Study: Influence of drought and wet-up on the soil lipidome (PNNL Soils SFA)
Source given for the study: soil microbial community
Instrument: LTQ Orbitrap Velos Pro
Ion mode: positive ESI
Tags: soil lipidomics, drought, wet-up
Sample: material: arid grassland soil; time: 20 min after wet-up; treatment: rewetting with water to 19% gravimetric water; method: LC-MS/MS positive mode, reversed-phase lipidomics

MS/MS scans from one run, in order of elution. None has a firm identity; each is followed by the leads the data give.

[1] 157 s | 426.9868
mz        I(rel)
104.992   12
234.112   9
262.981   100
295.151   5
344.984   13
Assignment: Likely inorganic or metal-containing ion. Confidence 0.80.

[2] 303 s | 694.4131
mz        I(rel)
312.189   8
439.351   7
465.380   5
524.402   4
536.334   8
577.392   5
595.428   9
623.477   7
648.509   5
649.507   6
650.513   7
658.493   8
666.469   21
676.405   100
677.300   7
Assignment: Losses from the precursor: H2O to 676.405. No confident formula. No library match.

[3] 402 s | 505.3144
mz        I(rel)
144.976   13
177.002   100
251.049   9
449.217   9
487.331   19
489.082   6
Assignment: Candidate ion formulas, none certain: C29H45O7+, score 0.45. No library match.
